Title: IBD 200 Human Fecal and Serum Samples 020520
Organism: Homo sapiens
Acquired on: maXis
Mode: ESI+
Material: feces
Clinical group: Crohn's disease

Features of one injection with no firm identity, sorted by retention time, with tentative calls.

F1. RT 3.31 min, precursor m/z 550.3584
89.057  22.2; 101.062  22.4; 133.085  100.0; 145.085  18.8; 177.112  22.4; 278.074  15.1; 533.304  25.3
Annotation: Tentative composition C27H52NO10+.
Fragment ions: m/z 133.085 C6H13O3+ | m/z 145.085 C7H13O3+ | m/z 177.112 C8H17O4+
Candidates for C27H48O10 [M+NH4]+, with the chance of each: 0.11 CCC(C=C(C)C1CC(OC)CC(O)C(C)(C)C2(O)CC(OC)CC(CC(OC)C(O)C(=O)O1)O2)CO (in silico) | 0.89 not listed

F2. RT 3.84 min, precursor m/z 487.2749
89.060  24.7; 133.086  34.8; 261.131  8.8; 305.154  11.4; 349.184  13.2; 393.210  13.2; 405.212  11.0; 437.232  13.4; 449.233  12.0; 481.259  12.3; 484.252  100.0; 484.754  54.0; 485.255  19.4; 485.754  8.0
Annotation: Tentative composition C21H43O12+. This ion alone may not settle the call.

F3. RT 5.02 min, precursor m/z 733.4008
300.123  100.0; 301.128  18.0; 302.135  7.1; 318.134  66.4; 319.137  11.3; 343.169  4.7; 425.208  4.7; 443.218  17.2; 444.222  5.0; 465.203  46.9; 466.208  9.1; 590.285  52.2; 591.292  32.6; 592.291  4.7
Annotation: Tentative composition C36H61O15+. A better scan would help confirm this.

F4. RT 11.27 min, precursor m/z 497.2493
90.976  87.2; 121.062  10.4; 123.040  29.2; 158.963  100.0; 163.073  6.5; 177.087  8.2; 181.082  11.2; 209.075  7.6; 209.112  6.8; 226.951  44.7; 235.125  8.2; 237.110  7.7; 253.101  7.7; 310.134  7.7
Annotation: Probably not a sample metabolite as such: magnesium adduct ion, MgC18H39N3O11+.

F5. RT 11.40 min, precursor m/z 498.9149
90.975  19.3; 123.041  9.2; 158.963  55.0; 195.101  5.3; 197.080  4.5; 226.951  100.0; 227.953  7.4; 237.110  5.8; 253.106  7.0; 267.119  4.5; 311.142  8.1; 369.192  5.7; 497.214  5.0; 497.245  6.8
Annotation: Reads as inorganic or metal-containing ion. A better scan would help confirm this.

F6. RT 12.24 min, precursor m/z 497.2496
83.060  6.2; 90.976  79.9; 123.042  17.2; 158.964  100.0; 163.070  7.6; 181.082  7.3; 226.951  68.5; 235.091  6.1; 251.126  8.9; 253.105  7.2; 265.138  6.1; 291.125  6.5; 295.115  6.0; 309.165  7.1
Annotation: Probably not a sample metabolite as such: magnesium adduct ion, MgC18H39N3O11+.

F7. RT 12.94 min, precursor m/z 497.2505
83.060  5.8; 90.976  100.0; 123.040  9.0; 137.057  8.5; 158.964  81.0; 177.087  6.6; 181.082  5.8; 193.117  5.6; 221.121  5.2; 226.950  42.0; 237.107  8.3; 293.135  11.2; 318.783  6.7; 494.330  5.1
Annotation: Probably not a sample metabolite as such: magnesium adduct ion, MgC18H39N3O11+.
